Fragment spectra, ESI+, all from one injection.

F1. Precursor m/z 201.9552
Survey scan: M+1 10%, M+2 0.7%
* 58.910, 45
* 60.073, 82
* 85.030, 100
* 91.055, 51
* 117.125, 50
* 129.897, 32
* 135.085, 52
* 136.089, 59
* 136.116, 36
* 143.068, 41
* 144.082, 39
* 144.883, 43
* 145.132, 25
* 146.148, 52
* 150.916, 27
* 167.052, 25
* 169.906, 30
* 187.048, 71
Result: Formula: undetermined. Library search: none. Elutes at 83 s. CE 15.

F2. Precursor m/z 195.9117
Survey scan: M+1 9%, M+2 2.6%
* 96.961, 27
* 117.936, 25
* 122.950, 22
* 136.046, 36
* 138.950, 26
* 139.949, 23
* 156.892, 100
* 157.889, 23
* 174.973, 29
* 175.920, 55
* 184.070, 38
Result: Likely inorganic or metal-containing ion. This scan alone may not settle the call. Elutes at 249 s. CE 15.

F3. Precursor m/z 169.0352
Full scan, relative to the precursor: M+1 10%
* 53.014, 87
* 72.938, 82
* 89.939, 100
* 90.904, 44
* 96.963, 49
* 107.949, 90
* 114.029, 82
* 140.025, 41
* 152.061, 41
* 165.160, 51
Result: Composition C5H5N4O3+; not identified further. This scan alone may not settle the call. Much of the strong signal is not assigned to this ion. Elutes at 61 s. CE 15.

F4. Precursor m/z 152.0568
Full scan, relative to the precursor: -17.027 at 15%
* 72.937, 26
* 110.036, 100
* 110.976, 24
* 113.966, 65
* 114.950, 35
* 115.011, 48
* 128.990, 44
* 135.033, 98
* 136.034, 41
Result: Composition C5H6N5O+; not identified further. Much of the strong signal is not assigned to this ion. Elutes at 98 s. CE 15.

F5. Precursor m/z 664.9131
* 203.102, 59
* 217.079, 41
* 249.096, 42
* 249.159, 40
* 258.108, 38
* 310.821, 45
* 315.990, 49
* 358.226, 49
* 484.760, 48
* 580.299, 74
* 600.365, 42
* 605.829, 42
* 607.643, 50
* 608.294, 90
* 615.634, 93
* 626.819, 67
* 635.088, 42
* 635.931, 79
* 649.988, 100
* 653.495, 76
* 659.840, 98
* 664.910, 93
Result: Formula: undetermined. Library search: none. The spectrum may be mixed. Elutes at 216 s. CE 15.

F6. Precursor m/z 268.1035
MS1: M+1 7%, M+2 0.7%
* 119.036, 11 = C5H3N4+ loss of C5H11NO4
* 136.062, 100 = C5H6N5+ loss of C5H8O4
* 137.066, 4
* 148.922, 3
Result: Tentatively Adenosine, Nc1ncnc2c1ncn2C1OC(CO)C(O)C1O (C10H13N5O4, [M+H]+). Likely class: Purine nucleosides. This scan alone may not settle the call. Elutes at 95 s. CE 15.
Ranked candidates for C10H13N5O4 [M+H]+: 57% Adenosine, Nc1ncnc2c1ncn2C1OC(CO)C(O)C1O | 8% Nc1ncnc2c1ncn2C(CO)OC(C=O)CO | 35% other

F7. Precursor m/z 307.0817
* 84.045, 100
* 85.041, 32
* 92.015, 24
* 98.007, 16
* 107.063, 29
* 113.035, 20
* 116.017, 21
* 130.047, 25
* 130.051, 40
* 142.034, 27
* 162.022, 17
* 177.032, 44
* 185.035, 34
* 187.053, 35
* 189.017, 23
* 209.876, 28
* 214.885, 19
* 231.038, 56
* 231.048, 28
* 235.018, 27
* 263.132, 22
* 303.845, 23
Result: Likely multiply charged ion. Another ion of the same compound would help confirm this. Elutes at 63 s. CE 15.

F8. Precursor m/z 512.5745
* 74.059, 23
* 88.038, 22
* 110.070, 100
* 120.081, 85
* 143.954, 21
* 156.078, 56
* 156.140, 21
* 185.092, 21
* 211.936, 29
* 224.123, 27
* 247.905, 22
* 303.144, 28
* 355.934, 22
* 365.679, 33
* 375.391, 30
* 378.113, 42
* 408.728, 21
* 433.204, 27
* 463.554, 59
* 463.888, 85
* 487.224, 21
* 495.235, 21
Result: Likely multiply charged ion. Another ion of the same compound would help confirm this. The spectrum may be mixed. Elutes at 230 s. CE 15.

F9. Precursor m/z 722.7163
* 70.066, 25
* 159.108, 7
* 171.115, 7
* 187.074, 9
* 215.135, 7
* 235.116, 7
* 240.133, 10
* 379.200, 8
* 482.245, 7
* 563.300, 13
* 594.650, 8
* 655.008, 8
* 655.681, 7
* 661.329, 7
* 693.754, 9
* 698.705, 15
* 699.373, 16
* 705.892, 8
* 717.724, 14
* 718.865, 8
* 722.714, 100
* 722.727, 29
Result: Likely multiply charged ion. Another ion of the same compound would help confirm this. The spectrum may be mixed. Elutes at 251 s. CE 15.

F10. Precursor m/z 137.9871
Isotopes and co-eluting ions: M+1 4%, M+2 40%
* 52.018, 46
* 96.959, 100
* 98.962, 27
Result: Likely inorganic or metal-containing ion. This scan alone may not settle the call. Elutes at 202 s. CE 15.

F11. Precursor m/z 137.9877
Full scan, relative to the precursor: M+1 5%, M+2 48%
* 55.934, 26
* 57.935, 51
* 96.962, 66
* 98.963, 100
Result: Likely inorganic or metal-containing ion. This scan alone may not settle the call. Elutes at 188 s. CE 15.

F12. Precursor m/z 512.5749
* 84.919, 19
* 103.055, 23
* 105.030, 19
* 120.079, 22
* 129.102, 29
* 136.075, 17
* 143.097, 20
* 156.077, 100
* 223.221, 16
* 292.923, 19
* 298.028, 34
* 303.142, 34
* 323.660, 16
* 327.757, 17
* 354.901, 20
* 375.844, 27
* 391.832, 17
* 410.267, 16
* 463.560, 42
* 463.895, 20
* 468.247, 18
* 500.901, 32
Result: Likely multiply charged ion. Another ion of the same compound would help confirm this. The spectrum may be mixed. Elutes at 245 s. CE 15.

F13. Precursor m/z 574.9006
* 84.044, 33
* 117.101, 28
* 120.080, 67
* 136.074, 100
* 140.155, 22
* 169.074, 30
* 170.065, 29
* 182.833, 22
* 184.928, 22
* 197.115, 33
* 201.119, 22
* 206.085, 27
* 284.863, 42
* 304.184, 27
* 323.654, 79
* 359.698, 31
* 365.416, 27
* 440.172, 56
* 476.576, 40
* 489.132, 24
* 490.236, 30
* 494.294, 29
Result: Formula: undetermined. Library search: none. The spectrum may be mixed. Elutes at 242 s. CE 15.

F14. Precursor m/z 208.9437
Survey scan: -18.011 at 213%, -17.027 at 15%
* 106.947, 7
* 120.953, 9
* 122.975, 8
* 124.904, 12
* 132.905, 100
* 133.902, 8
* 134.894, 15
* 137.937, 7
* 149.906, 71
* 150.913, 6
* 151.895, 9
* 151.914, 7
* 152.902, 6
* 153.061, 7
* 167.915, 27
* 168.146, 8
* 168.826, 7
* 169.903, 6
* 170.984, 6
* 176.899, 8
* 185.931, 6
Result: Likely inorganic or metal-containing ion. Elutes at 90 s. CE 15.

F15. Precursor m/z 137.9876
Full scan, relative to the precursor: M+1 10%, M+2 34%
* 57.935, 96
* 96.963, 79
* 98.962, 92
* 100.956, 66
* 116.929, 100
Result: Likely inorganic or metal-containing ion. This scan alone may not settle the call. Elutes at 195 s. CE 15.

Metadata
MS platform: Waters SYNAPT G2-S
